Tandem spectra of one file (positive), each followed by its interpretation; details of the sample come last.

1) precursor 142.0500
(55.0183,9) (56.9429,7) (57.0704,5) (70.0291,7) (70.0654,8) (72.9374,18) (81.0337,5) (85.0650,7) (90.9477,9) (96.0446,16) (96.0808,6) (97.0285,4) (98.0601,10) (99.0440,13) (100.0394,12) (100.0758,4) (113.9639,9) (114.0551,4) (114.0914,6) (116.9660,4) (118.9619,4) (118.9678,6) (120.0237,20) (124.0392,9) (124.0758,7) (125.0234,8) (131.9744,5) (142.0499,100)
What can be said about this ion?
Best ion formula, uncertain: C6H8NO3+. May be an in-source fragment. tR 0.5 min.

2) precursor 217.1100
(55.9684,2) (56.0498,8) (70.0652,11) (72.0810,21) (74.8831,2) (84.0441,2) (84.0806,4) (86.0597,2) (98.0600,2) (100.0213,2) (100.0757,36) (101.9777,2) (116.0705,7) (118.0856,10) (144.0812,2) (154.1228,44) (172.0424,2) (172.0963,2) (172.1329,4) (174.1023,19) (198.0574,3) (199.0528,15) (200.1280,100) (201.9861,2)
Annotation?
Fragments with one fitting formula: 174.1023 C10H12N3+, 154.1228 C9H16NO+, 100.0757 C5H10NO+, 72.0810 C4H10N+, 70.0652 C4H8N+, 56.0498 C3H6N+. No formula scored well. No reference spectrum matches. tR 0.6 min.

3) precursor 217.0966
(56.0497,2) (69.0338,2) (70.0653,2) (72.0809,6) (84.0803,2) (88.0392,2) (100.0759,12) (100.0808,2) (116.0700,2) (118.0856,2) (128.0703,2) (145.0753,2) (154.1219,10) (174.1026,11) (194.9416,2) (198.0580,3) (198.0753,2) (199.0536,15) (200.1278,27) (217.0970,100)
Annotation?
Fragments with one fitting formula: 100.0759 C5H10NO+, 84.0803 C5H10N+, 72.0809 C4H10N+, 70.0653 C4H8N+, 69.0338 C4H5O+, 56.0497 C3H6N+. No formula scored well. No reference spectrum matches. tR 0.6 min.

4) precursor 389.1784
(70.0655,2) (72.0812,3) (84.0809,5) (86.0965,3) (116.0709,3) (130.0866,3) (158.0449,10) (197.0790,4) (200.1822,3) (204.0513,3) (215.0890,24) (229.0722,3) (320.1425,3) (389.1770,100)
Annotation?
Fragments with one fitting formula: 158.0449 C6H8NO4+, 130.0866 C6H12NO2+, 116.0709 C5H10NO2+, 86.0965 C5H12N+, 84.0809 C5H10N+, 72.0812 C4H10N+, 70.0655 C4H8N+. Often a marker: 84.0809 (lysine or pipecolate immonium); isomers are possible. No formula scored well. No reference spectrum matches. tR 2.2 min.

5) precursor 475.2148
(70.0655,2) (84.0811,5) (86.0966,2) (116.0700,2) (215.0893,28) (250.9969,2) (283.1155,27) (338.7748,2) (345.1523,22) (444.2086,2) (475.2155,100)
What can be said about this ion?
Fragments with one fitting formula: 116.0700 C5H10NO2+, 86.0966 C5H12N+, 84.0811 C5H10N+, 70.0655 C4H8N+. Often a marker: 84.0811 (lysine or pipecolate immonium); isomers are possible. No formula scored well. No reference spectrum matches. tR 2.7 min.

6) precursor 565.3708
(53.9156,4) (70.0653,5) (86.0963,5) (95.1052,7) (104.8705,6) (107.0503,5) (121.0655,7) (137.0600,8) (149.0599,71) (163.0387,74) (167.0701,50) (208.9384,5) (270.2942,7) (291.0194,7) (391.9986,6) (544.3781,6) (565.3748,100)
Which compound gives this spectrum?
Fragments with one fitting formula: 137.0600 C8H9O2+, 121.0655 C8H9O+, 86.0963 C5H12N+, 70.0653 C4H8N+. No formula scored well. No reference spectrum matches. tR 3.6 min.

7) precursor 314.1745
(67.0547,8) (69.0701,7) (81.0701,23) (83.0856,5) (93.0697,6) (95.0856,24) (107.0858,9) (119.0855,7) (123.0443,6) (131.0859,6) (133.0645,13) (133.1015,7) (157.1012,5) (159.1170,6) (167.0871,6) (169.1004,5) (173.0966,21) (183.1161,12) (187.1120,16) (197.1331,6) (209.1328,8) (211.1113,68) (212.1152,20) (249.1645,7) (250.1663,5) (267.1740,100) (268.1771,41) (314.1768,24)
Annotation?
Fragments with one fitting formula: 159.1170 C12H15+, 157.1012 C12H13+, 133.1015 C10H13+, 131.0859 C10H11+, 123.0443 C7H7O2+, 119.0855 C9H11+, 107.0858 C8H11+, 95.0856 C7H11+, 93.0697 C7H9+, 83.0856 C6H11+, 81.0701 C6H9+, 69.0701 C5H9+, 67.0547 C5H7+. No formula scored well. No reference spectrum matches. tR 3.8 min.

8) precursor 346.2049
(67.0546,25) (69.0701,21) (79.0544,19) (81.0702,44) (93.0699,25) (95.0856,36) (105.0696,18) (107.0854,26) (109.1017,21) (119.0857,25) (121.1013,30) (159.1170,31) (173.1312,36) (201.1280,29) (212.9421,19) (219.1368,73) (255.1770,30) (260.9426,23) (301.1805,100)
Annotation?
Fragments with one fitting formula: 159.1170 C12H15+, 121.1013 C9H13+, 119.0857 C9H11+, 109.1017 C8H13+, 107.0854 C8H11+, 105.0696 C8H9+, 95.0856 C7H11+, 93.0699 C7H9+, 81.0702 C6H9+, 79.0544 C6H7+, 69.0701 C5H9+, 67.0546 C5H7+. No formula scored well. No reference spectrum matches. tR 4.4 min.

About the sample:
Organism: Mus musculus
Acquired on: Q Exactive
Sleep: sleep deprivation
Method: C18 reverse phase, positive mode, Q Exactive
Extract: methanol-water (1:1)
Time: surgery
Treatment: MV
Material: stool
Strain: C57BL/6N
Latitude and longitude as deposited: 42.06 N, 87.67 W
Project: ONR Primary - Stool
